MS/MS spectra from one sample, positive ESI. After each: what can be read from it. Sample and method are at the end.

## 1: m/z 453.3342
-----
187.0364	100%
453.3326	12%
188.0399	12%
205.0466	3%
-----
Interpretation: Tentative composition C28H46NaO3+. Eluted at 10.7 min.
Peak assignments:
  187.0364: C9H8NaO3+
  453.3326: C28H46NaO3+ precursor
Candidates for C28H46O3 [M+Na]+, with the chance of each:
  Cc1c(O)cc2c(c1C=O)OC(C)(CCCC(C)CCCC(C)CCCC(C)C)CC2: 11%
  Cc1cc(O)c(C=O)c2c1OC(C)(CCCC(C)CCCC(C)CCCC(C)C)CC2: 10%
  CC(=O)c1c(O)ccc2c1OC(C)(CCCC(C)CCCC(C)CCCC(C)C)CC2: 6%
  CC(=O)c1cc2c(cc1O)OC(C)(CCCC(C)CCCC(C)CCCC(C)C)CC2: 4%
  not listed: 69%

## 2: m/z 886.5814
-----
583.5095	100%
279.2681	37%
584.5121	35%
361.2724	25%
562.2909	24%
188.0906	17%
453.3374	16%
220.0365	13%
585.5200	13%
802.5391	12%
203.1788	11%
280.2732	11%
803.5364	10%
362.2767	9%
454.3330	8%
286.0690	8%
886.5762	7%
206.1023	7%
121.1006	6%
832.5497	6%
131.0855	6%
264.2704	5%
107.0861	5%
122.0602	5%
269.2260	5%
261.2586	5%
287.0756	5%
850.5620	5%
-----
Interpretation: [M+H]+ of C47H84NO12P; a weak lead is CCCCCC=CCC=CCC=CCC=CCCCC(=O)OC(COC=CCCCCCCCCCCCCCC)COP(=O)(O)OCCNCC1(O)OCC(O)C(O)C1O or something close to it. Class: Glycerophospholipids. Eluted at 10.8 min.
Peak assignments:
  107.0861: C8H11+
  121.1006: C9H13+
  122.0602: C7H8NO+
  131.0855: C10H11+
  203.1788: C15H23+
  206.1023: C8H16NO5+
  220.0365: C7H11NO5P+
  261.2586: C19H33+
  269.2260: C20H29+
  279.2681: C19H35O+
  286.0690: C8H17NO8P+
  287.0756: C12H15O8+
  453.3374: C30H45O3+
  454.3330: C29H44NO3+
  562.2909: C27H47O10P+•
  583.5095: C39H67O3+
  802.5391: C46H77NO8P+ (CH8O4 lost)
  832.5497: C47H79NO9P+ (3 H2O lost)
  850.5620: C47H81NO10P+ (2 H2O lost)
  886.5762: C47H85NO12P+ precursor
Candidates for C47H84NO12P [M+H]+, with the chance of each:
  CCCCCC=CCC=CCC=CCC=CCCCC(=O)OC(COC=CCCCCCCCCCCCCCC)COP(=O)(O)OCCNCC1(O)OCC(O)C(O)C1O: 65%
  not listed: 35%

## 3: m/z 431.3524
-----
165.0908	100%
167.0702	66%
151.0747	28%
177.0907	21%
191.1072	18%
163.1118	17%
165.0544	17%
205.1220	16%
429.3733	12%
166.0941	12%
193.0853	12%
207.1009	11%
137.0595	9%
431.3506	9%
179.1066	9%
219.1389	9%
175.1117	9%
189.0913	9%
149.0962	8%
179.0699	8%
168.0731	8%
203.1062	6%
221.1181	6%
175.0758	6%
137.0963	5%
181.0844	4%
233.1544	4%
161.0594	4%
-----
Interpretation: Tentative composition C28H47O3+. A better scan would help confirm this. Eluted at 10.8 min.
Peak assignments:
  137.0595: C8H9O2+
  137.0963: C9H13O+
  149.0962: C10H13O+
  151.0747: C9H11O2+
  161.0594: C10H9O2+
  163.1118: C11H15O+
  165.0544: C9H9O3+
  165.0908: C10H13O2+
  167.0702: C9H11O3+
  175.0758: C11H11O2+
  175.1117: C12H15O+
  177.0907: C11H13O2+
  179.0699: C10H11O3+
  179.1066: C11H15O2+
  189.0913: C12H13O2+
  191.1072: C12H15O2+
  193.0853: C11H13O3+
  203.1062: C13H15O2+
  205.1220: C13H17O2+
  207.1009: C12H15O3+
  219.1389: C14H19O2+
  221.1181: C13H17O3+
  233.1544: C15H21O2+
  431.3506: C28H47O3+ precursor
Candidates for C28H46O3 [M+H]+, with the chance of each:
  CC1=C(C)C2=C(CCC(C)(CCCC(C)CCCC(C)CCCC(C)C)O2)C(=O)C1=O: 7%
  CC(=CCC1=C(O)C(C)=C(C)C(=O)C1=O)CCCC(C)CCCC(C)CCCC(C)C: 4%
  Cc1c(O)cc2c(c1C)OC(C)(CCCC(C)CCCC(C)CCCC(C)C)CC2=O: 3%
  not listed: 86%

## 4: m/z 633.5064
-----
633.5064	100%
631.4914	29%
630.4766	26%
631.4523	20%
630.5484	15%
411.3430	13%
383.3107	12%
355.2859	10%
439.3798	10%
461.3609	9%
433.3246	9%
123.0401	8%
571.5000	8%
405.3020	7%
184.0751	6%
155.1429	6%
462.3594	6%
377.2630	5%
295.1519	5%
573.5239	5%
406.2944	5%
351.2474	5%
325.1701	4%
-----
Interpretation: Tentative composition C37H70NaO6+. Eluted at 10.9 min.

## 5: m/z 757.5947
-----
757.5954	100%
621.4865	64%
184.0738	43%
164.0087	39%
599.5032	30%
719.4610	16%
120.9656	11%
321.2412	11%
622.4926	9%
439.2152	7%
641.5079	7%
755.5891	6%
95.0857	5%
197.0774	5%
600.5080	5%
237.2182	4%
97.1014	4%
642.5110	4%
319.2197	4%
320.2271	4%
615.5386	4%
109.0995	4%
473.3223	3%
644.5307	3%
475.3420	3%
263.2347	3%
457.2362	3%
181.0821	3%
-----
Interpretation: By mass alone: 97.1014 C7H13+, 95.0857 C7H11+. Eluted at 10.8 min.

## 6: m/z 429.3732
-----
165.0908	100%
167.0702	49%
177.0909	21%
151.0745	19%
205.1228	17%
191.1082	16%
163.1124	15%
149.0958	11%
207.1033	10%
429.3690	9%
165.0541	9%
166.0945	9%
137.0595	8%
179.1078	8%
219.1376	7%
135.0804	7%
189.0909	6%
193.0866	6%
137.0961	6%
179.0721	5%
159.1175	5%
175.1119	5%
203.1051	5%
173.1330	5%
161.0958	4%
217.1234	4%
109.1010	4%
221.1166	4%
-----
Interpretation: Tentative composition C29H49O2+. Eluted at 10.8 min.
Peak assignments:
  109.1010: C8H13+
  135.0804: C9H11O+
  137.0595: C8H9O2+
  137.0961: C9H13O+
  149.0958: C10H13O+
  151.0745: C9H11O2+
  159.1175: C12H15+
  161.0958: C11H13O+
  163.1124: C11H15O+
  165.0908: C10H13O2+
  173.1330: C13H17+
  175.1119: C12H15O+
  177.0909: C11H13O2+
  189.0909: C12H13O2+
  205.1228: C13H17O2+
  219.1376: C14H19O2+
  429.3690: C29H49O2+ precursor
Candidates, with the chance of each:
  Cc1c(C)c2c(c(C)c1O)C=CC(C)(CCCC(C)CCCC(C)CCCC(C)C)O2 as [M+H]+: 30%
  Tocopherylquinone, CC1=C(C)C(=O)C(CCC(C)(O)CCCC(C)CCCC(C)CCCC(C)C)=C(C)C1=O as [M+H-H2O]+: 7%
  not listed: 63%

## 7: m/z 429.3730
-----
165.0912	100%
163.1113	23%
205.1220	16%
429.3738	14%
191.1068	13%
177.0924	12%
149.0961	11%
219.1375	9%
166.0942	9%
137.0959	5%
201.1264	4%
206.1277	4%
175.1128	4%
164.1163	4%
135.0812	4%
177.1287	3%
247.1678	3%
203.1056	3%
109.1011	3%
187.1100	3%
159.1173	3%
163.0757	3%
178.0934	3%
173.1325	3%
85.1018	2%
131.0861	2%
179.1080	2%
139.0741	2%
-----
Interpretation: Likely formula C29H48O2 ([M+H]+, ion C29H49O2+). Class: Prenol lipids. Eluted at 10.7 min.
Peak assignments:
  137.0959: C9H13O+
  149.0961: C10H13O+
  163.1113: C11H15O+
  165.0912: C10H13O2+
  191.1068: C12H15O2+
  201.1264: C14H17O+
  205.1220: C13H17O2+
  219.1375: C14H19O2+
  429.3738: C29H49O2+ precursor
Candidates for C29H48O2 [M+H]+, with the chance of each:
  C=C(C)CCCC(C)CCCC(C)CCCC1(C)CCc2c(C)c(O)c(C)c(C)c2O1: 30%
  C=C(C)C(CCC(C)CCCC(C)C)CCC1(C)CCc2c(C)c(O)c(C)c(C)c2O1: 3%
  not listed: 67%

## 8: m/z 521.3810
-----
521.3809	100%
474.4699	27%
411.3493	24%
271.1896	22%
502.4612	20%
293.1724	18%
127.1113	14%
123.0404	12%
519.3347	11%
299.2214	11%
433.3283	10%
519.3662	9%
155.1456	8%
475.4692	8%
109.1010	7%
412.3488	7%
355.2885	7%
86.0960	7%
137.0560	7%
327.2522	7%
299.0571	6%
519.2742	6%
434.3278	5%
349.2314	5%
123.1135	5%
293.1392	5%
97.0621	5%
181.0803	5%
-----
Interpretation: By mass alone: 127.1113 C8H15O+, 109.1010 C8H13+, 86.0960 C5H12N+. Eluted at 10.9 min.

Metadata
Source given for the study: food metagenome
Acquired on: maXis
Run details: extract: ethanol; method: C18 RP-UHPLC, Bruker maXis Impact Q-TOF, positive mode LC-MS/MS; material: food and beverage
Study: Global Foodomics dataset 3500
MassIVE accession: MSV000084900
